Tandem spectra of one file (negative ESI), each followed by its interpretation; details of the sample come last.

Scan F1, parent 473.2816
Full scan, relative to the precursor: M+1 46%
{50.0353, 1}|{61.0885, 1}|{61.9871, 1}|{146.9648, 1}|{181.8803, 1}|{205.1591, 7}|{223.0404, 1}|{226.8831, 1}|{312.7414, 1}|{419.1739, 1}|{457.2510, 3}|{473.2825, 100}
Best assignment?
Best ion formula, uncertain: C28H42O4P-. This scan alone may not settle the call. It comes off at 5.5 min. Collision energy 35.

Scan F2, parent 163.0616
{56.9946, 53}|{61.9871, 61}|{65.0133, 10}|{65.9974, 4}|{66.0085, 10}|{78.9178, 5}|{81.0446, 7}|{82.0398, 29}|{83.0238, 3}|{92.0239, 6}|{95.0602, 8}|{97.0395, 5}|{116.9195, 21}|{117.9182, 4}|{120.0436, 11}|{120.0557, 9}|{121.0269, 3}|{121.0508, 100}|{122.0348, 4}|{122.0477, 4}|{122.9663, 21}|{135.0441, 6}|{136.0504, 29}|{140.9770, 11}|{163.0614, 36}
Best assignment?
Best ion formula, uncertain: C6H11O5-. Another ion of the same compound would help confirm this. Some main peaks are unassigned, so the spectrum may be mixed. The spectrum may be mixed. It comes off at 5.6 min. Collision energy 35.

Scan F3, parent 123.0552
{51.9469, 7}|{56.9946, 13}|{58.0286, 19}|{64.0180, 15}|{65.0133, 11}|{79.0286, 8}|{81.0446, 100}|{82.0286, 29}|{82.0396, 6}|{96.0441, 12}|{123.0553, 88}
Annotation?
Precursor loses HCN to 96.0441, C2H2O to 81.0446. Formula: undetermined. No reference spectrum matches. It comes off at 5.5 min. Collision energy 35.

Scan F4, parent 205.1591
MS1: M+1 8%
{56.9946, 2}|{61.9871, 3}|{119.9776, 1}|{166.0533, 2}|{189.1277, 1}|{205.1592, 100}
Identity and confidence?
Best ion formula, uncertain: C14H21O-. It comes off at 5.6 min. Collision energy 35.

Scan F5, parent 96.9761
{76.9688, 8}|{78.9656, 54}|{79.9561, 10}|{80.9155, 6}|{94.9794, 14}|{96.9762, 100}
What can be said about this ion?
Likely inorganic or metal-containing ion. (p = 0.80) The spectrum may be mixed. It comes off at 5.7 min. Collision energy 35.

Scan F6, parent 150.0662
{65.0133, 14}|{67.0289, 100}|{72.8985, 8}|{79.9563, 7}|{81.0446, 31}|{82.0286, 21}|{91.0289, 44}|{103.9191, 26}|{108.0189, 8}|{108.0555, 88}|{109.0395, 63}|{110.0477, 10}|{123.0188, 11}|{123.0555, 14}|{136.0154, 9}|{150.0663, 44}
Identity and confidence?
Precursor loses HCN to 123.0555, C2H2O to 108.0555. Formula: undetermined. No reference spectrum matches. It comes off at 5.6 min. Collision energy 35.

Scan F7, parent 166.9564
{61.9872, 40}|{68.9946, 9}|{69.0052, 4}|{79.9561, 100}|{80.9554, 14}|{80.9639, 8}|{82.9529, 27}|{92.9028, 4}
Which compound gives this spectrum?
Likely inorganic or metal-containing ion. (p = 0.80). It comes off at 5.6 min. Collision energy 35.

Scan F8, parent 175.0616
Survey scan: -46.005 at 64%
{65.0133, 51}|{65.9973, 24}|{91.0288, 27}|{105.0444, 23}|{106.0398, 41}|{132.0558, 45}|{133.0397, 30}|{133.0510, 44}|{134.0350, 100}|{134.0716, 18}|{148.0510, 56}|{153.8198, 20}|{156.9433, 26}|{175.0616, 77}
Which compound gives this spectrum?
Best ion formula, uncertain: C7H11O5-. Another ion of the same compound would help confirm this. Some main peaks are unassigned, so the spectrum may be mixed. It comes off at 5.2 min. Collision energy 35.

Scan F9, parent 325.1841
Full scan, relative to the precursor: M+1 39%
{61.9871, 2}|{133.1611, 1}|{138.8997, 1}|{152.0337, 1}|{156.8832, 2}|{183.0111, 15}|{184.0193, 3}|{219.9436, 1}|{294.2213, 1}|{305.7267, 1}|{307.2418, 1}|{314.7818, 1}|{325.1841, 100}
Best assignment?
Best ion formula, uncertain: C18H29O3S-. It comes off at 5.8 min. Collision energy 35.

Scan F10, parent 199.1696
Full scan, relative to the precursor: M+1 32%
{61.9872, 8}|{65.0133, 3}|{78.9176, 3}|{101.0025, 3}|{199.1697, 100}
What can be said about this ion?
Best ion formula, uncertain: C12H23O2-. This scan alone may not settle the call. It comes off at 5.5 min. Collision energy 35.

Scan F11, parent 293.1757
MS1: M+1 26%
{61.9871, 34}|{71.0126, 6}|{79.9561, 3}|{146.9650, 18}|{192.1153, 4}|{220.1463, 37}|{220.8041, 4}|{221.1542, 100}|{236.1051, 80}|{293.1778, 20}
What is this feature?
Composition C17H25O4-; not identified further. This scan alone may not settle the call. It comes off at 5.2 min. Collision energy 35.

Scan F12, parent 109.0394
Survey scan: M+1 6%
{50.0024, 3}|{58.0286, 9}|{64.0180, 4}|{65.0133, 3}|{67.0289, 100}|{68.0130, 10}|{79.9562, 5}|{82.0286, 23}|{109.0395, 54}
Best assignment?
Precursor loses HCN to 82.0286, C2H2O to 67.0289. Formula: undetermined. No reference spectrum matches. It comes off at 5.5 min. Collision energy 35.

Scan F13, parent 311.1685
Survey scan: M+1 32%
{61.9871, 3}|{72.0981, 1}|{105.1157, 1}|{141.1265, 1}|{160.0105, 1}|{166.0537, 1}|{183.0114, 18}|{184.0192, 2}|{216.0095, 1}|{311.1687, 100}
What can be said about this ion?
Composition C17H27O3S-; not identified further. This scan alone may not settle the call. It comes off at 5.8 min. Collision energy 35.

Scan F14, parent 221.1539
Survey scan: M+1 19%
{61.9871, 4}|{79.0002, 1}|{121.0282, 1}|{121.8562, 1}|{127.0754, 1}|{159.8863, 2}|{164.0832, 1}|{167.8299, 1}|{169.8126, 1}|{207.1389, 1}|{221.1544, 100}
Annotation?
Best ion formula, uncertain: C14H21O2-. This scan alone may not settle the call. It comes off at 5.7 min. Collision energy 35.

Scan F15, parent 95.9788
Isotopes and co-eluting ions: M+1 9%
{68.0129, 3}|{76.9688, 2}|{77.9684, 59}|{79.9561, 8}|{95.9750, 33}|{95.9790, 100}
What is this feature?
Likely inorganic or metal-containing ion. (p = 0.80). It comes off at 5.4 min. Collision energy 35.

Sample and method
Mass spectrometer: Q Exactive
This injection: treatment: 13C7,15N-labelled homarine; time: 0 hours; latitude and longitude as deposited: 48.15 N, 123.01 W; method: HILIC negative mode DDA; material: marine particulate matter on filter; dose: 90 nM; setting: Puget Sound seawater, 8 m depth, summer
Study: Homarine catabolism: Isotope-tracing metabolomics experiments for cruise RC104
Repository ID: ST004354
